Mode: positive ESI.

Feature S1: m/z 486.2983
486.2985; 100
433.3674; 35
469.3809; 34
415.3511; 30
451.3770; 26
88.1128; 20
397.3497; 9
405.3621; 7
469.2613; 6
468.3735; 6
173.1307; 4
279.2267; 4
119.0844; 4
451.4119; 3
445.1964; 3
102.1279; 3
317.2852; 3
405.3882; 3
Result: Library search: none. Formula: undetermined. Fragments with one fitting formula: 102.1279 C6H16N+, 88.1128 C5H14N+. It comes off at 61 s.

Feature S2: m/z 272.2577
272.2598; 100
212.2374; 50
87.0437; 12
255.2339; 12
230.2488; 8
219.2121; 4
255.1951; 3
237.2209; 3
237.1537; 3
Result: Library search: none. Candidate ion formulas, none certain: C16H34NO2+, score 0.69. Top candidate: [M+H]+ of C16H33NO2. Assuming C16H34NO2+: fragments: 237.2209 C16H29O+, 230.2488 C14H32NO+, 212.2374 C14H30N+, 87.0437 C4H7O2+. Mass differences fit C2H4O2 to 212.2374. It comes off at 78 s.

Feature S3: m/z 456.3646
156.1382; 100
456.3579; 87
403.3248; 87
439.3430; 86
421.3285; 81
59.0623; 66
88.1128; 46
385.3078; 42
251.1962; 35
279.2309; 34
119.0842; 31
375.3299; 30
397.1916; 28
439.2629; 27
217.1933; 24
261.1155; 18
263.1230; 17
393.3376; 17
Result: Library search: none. Formula: undetermined. Mass differences fit H2O + NH3 to 421.3285. Fragments with one fitting formula: 88.1128 C5H14N+. It comes off at 64 s.

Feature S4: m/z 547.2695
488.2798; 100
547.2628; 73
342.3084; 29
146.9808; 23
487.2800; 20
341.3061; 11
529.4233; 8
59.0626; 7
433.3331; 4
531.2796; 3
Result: Best ion formula, uncertain: C25H45N2O7P2+. Another ion of the same compound would help confirm this. It comes off at 135 s.

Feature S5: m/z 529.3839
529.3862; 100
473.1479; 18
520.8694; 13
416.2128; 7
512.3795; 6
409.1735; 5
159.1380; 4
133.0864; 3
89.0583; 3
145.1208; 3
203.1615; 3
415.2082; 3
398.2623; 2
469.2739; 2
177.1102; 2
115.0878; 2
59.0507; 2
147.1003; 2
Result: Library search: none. Formula: undetermined. Fragments with one fitting formula: 133.0864 C6H13O3+. Commonly read as 133.0864 (polyethylene glycol unit), though other structures fit. It comes off at 45 s.

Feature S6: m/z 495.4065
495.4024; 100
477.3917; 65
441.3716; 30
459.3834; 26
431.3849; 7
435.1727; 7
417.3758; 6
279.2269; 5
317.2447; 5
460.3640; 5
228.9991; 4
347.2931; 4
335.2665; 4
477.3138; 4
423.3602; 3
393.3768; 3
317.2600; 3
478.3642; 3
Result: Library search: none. Candidate ion formulas, none certain: C30H55O5+, score 0.43. Mass differences fit 2 H2O to 459.3834. It comes off at 114 s.

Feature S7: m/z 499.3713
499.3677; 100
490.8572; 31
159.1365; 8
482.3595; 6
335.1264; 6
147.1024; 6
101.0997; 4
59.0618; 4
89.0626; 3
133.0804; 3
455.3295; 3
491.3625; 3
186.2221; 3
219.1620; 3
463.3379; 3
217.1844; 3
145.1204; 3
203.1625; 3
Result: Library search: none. Formula: undetermined. Fragments with one fitting formula: 147.1024 C7H15O3+. It comes off at 62 s.

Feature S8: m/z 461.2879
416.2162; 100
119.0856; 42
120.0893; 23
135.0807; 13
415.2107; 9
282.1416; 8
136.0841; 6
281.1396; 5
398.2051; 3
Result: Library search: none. Formula: undetermined. Fragments with one fitting formula: 135.0807 C9H11O+, 119.0856 C9H11+. It comes off at 33 s.

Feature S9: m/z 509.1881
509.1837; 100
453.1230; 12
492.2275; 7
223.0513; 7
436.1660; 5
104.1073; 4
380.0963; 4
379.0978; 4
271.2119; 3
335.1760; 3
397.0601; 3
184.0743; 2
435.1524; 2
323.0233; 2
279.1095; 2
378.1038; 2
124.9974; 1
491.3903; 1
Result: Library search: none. Formula: undetermined. Mass differences fit C4H8 to 453.1230. Fragments with one fitting formula: 104.1073 C5H14NO+. Commonly read as 104.1073 (choline), though other structures fit. It comes off at 130 s.

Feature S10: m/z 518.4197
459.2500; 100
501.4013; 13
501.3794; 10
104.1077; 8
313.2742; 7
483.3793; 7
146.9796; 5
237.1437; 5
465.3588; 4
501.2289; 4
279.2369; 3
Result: Best ion formula, uncertain: C32H56NO4+. It comes off at 135 s.

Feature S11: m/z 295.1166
133.0642; 100 [C9H9O+ loss of C6H10O5]
295.1156; 77 [C15H19O6+ (precursor)]
277.2162; 49
277.1028; 22
249.2246; 16
162.1001; 11
105.0715; 9
151.0744; 7
149.0238; 7 [C8H5O3+ loss of C7H14O3]
235.1766; 6
221.1195; 5
277.1786; 5
277.1561; 4
151.1057; 4
103.0560; 4
247.0903; 4
161.0958; 4
79.0562; 3
Result: Best ion formula, uncertain: C15H19O6+. The call may need more than this one scan. Estimated probability 0.65. It comes off at 38 s.
Structure candidates for C15H18O6 [M+H]+, most likely first: COc1cc(O)c2c(c1)C1CC(O)C(O)CC1(C)OC2=O (0.16) | not listed (0.84)

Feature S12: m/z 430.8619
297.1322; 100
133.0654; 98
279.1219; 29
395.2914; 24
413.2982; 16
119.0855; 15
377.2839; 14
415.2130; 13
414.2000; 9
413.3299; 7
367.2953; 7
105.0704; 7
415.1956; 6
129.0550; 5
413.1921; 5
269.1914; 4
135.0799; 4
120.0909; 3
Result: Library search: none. Formula: undetermined. Fragments with one fitting formula: 129.0550 C6H9O3+, 119.0855 C9H11+, 105.0704 C8H9+. It comes off at 39 s.

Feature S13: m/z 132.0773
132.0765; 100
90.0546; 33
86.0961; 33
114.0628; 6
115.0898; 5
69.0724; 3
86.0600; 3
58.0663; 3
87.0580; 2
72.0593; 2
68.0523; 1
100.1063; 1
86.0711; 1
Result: Creatine, CN(CC(=O)O)C(=N)N; C4H9N3O2, [M+H]+. No standard was run. It comes off at 22 s.

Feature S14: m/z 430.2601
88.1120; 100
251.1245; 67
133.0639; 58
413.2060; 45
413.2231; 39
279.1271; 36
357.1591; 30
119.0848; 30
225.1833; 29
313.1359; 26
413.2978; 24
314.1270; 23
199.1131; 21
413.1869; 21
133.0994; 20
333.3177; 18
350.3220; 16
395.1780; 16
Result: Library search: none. Formula: undetermined. Fragments with one fitting formula: 119.0848 C9H11+, 88.1120 C5H14N+. It comes off at 64 s.

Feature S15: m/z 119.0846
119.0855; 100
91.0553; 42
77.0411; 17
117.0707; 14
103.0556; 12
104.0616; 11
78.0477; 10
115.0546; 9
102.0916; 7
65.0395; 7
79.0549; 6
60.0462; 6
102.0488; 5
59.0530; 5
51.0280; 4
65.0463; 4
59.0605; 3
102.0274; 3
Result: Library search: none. Formula: undetermined. Fragments with one fitting formula: 117.0707 C9H9+, 79.0549 C6H7+, 65.0395 C5H5+. It comes off at 50 s.

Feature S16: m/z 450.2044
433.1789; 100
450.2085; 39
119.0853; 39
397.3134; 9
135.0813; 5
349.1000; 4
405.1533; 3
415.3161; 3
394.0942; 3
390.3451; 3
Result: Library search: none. Candidate ion formulas, none certain: C22H32N3O5S+, score 0.39; C30H28NO3+, score 0.27. Mass differences fit NH3 to 433.1789. Fragments with one fitting formula: 119.0853 C9H11+. It comes off at 61 s.

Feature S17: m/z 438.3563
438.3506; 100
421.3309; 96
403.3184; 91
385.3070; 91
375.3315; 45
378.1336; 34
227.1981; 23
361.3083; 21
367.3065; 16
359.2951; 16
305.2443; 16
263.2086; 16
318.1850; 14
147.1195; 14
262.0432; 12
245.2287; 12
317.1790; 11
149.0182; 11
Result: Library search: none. Formula: undetermined. Mass differences fit NH3 to 421.3309, H2O + NH3 to 403.3184. It comes off at 86 s.

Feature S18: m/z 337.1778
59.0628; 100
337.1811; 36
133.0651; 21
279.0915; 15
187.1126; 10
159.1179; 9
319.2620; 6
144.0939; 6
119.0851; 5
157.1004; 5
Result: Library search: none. Formula: undetermined. Fragments with one fitting formula: 157.1004 C12H13+, 119.0851 C9H11+. It comes off at 68 s.

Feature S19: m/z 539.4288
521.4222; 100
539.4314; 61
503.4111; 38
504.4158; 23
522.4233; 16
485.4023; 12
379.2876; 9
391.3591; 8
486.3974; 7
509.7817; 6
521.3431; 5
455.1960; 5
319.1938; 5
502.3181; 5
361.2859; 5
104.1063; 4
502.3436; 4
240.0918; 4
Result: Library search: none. Candidate ion formulas, none certain: C32H59O6+, score 0.72. Top candidate: [M+H]+ of C32H58O6. Assuming C32H59O6+: peaks explained: 521.4222 C32H57O5+, 503.4111 C32H55O4+, 391.3591 C26H47O2+. It comes off at 87 s.

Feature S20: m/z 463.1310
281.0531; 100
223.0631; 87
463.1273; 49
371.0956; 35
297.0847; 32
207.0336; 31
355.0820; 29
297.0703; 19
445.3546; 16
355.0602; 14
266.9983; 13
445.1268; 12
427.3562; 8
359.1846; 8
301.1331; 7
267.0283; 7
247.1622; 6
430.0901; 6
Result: Likely siloxane background ion. Estimated probability 0.95. It comes off at 129 s.

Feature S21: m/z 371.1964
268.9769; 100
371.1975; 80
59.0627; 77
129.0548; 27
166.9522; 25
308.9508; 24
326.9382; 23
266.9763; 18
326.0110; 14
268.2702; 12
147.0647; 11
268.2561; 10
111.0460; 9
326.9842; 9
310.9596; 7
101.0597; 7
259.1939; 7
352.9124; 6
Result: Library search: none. Formula: undetermined. Fragments with one fitting formula: 129.0548 C6H9O3+. It comes off at 8 s.

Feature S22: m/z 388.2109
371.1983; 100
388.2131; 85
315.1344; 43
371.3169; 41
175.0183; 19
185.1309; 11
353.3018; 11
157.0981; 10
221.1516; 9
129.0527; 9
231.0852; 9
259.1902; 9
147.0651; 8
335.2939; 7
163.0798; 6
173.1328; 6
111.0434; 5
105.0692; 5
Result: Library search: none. Formula: undetermined. Mass differences fit C8H13NO5 to 185.1309. Fragments with one fitting formula: 173.1328 C13H17+, 105.0692 C8H9+. It comes off at 61 s.

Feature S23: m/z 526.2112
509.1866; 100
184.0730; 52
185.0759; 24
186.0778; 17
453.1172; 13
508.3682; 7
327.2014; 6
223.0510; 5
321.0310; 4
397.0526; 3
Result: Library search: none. Formula: undetermined. It comes off at 135 s.

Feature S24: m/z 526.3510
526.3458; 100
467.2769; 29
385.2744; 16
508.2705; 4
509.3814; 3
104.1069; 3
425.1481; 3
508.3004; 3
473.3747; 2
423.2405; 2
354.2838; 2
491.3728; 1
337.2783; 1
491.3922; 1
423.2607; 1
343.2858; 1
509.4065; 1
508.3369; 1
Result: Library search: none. Candidate ion formulas, none certain: C27H48N3O7+, score 0.08. Mass differences fit C3H9N to 467.2769. Fragments with one fitting formula: 104.1069 C5H14NO+. It comes off at 87 s.

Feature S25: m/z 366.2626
88.1124; 100 [C5H14N+]
349.2937; 11
195.1210; 5
Result: Best ion formula, uncertain: C21H36NO4+. Estimated probability 0.85. It comes off at 91 s.

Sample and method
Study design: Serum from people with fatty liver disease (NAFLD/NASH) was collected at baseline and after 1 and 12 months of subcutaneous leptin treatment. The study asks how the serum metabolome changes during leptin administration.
Run type: pooled QC
Method: positive mode QTOF
Title: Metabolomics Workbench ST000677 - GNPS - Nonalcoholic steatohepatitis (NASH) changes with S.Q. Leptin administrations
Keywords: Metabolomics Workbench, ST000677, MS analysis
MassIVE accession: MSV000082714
